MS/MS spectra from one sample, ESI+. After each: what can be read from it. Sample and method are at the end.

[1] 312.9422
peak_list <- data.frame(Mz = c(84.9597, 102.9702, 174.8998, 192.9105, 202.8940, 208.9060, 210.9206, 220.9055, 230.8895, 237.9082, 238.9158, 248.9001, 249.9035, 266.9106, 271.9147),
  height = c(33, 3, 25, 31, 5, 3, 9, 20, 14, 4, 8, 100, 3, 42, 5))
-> Likely inorganic or metal-containing ion. Estimated probability 0.80. Elutes at 12.0 min.

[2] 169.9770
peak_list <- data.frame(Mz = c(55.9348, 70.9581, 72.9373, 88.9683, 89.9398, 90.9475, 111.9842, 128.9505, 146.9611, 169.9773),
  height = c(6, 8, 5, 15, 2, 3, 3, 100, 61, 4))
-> Likely inorganic or metal-containing ion. Estimated probability 0.80. Elutes at 12.0 min.

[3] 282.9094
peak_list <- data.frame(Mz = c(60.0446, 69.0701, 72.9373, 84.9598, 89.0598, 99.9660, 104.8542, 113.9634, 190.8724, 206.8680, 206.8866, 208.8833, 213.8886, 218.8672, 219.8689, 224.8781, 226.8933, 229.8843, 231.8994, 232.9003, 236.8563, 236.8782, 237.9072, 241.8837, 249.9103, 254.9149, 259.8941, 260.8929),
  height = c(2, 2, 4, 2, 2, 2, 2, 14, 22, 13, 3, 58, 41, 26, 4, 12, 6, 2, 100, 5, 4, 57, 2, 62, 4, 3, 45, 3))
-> Likely inorganic or metal-containing ion. Estimated probability 0.80. Elutes at 12.0 min.

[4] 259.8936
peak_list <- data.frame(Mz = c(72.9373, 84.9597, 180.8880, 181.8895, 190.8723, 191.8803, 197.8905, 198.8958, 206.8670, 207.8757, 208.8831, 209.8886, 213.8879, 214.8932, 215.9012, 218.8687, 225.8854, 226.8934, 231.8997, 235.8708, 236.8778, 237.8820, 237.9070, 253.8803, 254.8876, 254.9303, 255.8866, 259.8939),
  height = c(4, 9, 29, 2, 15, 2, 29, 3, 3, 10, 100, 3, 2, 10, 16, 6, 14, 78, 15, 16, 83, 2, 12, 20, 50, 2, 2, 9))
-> Likely inorganic or metal-containing ion. Estimated probability 0.80. Elutes at 12.0 min.

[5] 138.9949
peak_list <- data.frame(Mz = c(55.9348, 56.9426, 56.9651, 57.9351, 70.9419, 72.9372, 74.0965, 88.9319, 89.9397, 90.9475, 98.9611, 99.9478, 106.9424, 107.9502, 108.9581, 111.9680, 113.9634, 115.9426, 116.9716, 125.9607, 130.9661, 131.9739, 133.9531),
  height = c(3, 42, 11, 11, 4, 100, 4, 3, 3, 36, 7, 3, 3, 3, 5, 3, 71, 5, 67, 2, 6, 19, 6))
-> Likely inorganic or metal-containing ion. Estimated probability 0.80. Elutes at 12.0 min.

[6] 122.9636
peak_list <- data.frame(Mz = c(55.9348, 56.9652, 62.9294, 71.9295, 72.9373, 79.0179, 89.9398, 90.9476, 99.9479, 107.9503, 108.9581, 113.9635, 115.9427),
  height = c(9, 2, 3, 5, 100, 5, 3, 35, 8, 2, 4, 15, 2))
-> Likely inorganic or metal-containing ion. Estimated probability 0.80. Elutes at 12.0 min.

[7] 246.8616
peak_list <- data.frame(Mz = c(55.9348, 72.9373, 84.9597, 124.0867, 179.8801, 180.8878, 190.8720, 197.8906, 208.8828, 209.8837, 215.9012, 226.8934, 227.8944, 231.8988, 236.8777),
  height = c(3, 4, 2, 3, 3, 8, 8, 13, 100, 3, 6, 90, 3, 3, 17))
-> Likely inorganic or metal-containing ion. Estimated probability 0.80. Elutes at 12.0 min.

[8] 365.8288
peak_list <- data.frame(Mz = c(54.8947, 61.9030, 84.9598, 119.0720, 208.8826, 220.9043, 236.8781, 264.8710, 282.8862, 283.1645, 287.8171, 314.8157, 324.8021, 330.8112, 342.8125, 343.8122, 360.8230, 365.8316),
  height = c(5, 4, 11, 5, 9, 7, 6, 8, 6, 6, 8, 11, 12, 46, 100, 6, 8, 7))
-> Likely inorganic or metal-containing ion. Estimated probability 0.80. Elutes at 12.0 min.

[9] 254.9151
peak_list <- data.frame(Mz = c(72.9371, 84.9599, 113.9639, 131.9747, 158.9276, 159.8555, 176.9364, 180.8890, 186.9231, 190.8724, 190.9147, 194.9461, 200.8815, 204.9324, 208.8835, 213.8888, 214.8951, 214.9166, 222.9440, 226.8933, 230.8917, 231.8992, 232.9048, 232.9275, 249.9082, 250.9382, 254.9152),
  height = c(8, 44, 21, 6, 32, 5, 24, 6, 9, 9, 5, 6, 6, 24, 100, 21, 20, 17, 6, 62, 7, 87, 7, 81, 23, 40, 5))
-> Likely inorganic or metal-containing ion. Estimated probability 0.80. Elutes at 12.0 min.

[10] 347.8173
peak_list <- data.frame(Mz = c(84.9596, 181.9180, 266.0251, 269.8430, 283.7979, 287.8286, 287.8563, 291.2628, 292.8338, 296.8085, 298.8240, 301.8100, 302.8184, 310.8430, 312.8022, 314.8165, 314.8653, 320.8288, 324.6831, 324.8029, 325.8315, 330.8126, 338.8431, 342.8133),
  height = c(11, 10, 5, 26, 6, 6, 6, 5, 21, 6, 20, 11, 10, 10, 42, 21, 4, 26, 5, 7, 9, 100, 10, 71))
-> Likely inorganic or metal-containing ion. Estimated probability 0.80. Elutes at 12.0 min.

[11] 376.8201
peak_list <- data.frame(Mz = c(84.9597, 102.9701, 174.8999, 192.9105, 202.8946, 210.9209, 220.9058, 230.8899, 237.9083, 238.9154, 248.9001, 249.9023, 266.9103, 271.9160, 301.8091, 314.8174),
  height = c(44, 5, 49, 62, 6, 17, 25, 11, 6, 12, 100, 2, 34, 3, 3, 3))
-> Likely inorganic or metal-containing ion. Estimated probability 0.80. Elutes at 12.0 min.

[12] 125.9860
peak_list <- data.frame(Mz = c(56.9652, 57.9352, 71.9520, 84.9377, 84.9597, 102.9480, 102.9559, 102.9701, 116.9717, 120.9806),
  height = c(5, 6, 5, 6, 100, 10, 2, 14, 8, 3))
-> Likely inorganic or metal-containing ion. Estimated probability 0.80. Elutes at 12.0 min.

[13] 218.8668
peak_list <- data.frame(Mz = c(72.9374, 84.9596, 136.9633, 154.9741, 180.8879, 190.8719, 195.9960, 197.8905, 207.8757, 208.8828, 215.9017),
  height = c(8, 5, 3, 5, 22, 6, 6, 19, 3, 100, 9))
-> Likely inorganic or metal-containing ion. Estimated probability 0.80. Elutes at 12.0 min.

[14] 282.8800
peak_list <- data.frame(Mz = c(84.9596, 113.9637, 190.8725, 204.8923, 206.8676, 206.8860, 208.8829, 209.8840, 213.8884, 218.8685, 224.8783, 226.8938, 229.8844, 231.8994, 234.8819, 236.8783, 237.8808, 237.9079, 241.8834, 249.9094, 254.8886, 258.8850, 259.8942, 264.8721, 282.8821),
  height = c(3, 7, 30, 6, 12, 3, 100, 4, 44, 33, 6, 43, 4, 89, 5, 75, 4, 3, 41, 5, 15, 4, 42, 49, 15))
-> Likely inorganic or metal-containing ion. Estimated probability 0.80. Elutes at 12.0 min.

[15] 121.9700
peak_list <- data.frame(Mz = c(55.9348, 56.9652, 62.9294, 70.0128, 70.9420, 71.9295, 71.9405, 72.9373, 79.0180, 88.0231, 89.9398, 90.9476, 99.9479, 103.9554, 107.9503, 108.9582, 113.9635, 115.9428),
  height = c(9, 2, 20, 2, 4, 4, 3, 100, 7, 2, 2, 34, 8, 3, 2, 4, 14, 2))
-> Likely inorganic or metal-containing ion. Estimated probability 0.80. Elutes at 12.0 min.

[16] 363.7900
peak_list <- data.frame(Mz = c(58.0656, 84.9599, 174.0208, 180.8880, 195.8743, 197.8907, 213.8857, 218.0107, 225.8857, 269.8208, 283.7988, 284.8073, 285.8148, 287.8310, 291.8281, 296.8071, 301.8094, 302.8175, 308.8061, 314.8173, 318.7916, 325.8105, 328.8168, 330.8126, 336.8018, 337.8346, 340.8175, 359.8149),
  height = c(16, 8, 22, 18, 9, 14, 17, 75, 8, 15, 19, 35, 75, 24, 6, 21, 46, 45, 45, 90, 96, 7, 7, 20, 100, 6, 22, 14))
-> Likely inorganic or metal-containing ion. Estimated probability 0.80. Elutes at 12.1 min.

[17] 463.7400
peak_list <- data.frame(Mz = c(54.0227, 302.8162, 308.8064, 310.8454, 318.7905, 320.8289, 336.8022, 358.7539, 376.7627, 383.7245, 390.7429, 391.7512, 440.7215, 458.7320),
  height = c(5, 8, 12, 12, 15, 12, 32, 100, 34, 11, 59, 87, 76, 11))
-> Likely inorganic or metal-containing ion. Estimated probability 0.80. Elutes at 12.1 min.

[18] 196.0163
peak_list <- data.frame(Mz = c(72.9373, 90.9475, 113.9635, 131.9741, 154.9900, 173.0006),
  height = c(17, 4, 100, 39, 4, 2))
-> Likely inorganic or metal-containing ion. Estimated probability 0.80. Elutes at 12.1 min.

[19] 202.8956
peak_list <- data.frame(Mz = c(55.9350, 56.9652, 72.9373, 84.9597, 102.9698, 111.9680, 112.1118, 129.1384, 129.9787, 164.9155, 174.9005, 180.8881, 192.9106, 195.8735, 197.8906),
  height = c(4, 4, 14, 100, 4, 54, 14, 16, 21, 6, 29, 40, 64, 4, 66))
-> Likely inorganic or metal-containing ion. Estimated probability 0.80. Elutes at 12.1 min.

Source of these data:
Sample origin: Mus musculus
Mass spectrometer: Q Exactive
Preparation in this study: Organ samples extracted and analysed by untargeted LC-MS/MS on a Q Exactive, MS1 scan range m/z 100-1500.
Material: thymus
Sex: female
Study: ABX 3D Mouse Plates 22-28
